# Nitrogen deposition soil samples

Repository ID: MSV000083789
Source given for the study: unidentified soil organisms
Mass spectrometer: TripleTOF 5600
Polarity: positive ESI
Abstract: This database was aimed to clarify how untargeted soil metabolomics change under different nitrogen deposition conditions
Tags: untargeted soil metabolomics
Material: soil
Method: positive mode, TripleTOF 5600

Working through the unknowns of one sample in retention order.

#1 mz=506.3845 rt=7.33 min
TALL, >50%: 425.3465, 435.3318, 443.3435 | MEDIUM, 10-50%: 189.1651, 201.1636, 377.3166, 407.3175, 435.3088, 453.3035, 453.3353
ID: Ion formula probably C30H52NO5+. Confidence 0.84.
Fragment ions: 189.1651 C14H21+; 201.1636 C15H21+; 407.3175 C25H43O4+; 435.3088 C26H43O5+; 453.3353 C30H45O3+

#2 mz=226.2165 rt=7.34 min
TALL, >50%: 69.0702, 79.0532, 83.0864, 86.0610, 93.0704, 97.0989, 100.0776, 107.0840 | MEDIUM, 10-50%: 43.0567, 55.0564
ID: Ion C14H28NO+, likely [M+H]+ of C14H27NO; structure open. This scan alone may not settle the call. Confidence 0.83.
Fragment ions: 69.0702 C5H9+; 79.0532 C6H7+; 83.0864 C6H11+; 86.0610 C4H8NO+; 93.0704 C7H9+

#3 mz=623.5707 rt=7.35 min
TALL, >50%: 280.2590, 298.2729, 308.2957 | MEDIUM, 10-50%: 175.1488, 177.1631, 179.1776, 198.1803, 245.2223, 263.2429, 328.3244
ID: No confident match or formula.

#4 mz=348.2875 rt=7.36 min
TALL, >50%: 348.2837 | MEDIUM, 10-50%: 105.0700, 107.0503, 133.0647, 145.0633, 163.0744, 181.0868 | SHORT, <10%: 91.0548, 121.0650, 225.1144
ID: Fragments with one fitting formula: 107.0503 C7H7O+, 105.0700 C8H9+, 91.0548 C7H7+. Tentative formulas, best first: C22H38NO2+ (69% of fragment height).

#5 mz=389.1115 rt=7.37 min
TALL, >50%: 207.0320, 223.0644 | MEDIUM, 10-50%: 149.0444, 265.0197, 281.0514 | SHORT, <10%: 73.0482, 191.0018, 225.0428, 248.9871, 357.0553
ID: Reads as siloxane background ion. Confidence 0.95.

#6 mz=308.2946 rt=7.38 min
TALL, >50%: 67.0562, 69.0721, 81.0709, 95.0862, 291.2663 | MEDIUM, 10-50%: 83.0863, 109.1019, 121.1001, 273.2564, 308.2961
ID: Ion C20H38NO+, likely [M+H]+ of C20H37NO; structure open. Confidence 0.74.
Fragment ions: 81.0709 C6H9+; 83.0863 C6H11+; 95.0862 C7H11+; 109.1019 C8H13+; 121.1001 C9H13+; 273.2564 C20H33+; 308.2961 precursor

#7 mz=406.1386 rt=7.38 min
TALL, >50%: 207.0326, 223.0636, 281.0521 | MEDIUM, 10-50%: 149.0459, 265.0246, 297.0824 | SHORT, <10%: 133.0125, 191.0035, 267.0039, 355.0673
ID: Reads as siloxane background ion. Confidence 0.95.

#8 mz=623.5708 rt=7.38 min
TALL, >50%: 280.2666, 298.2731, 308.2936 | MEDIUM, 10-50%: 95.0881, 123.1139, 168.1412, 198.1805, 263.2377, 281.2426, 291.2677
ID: No confident match or formula.

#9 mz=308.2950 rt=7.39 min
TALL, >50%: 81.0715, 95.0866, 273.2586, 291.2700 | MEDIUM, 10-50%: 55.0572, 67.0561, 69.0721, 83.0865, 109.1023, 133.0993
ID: Ion C20H38NO+, likely [M+H]+ of C20H37NO; structure open. Confidence 0.75.
Fragment ions: 83.0865 C6H11+; 95.0866 C7H11+; 109.1023 C8H13+; 273.2586 C20H33+; 291.2700 C20H35O+

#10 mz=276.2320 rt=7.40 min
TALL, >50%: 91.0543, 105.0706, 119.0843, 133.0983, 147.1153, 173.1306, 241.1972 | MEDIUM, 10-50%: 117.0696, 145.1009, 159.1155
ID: Ion formula probably C18H30NO+. This scan alone may not settle the call.

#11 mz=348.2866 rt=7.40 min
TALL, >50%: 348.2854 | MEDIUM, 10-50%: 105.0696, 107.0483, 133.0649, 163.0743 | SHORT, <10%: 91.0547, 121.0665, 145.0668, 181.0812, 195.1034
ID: The ion is C20H39NNaO2+. This ion alone may not settle the call.

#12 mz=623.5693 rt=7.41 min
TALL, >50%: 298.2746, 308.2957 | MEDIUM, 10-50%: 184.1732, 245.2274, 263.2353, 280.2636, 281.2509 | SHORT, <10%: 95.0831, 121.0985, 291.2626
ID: Tentative formulas, best first: C38H75N2O4+ (71% of fragment height).

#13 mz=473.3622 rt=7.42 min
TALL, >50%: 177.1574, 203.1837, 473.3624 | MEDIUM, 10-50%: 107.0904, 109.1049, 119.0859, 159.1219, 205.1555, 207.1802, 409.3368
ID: The ion is C30H49O4+. Some main peaks are unassigned, so the spectrum may be mixed.

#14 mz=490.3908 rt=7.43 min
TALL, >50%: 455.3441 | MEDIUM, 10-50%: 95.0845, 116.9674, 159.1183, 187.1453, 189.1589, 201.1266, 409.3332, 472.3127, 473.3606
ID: The ion is C30H52NO4+. Some main peaks are unassigned, so the spectrum may be mixed.

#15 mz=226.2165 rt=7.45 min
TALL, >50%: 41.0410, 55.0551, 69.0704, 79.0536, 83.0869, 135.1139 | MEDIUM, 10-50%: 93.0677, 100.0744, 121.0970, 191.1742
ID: The ion is C14H28NO+. This scan alone may not settle the call.
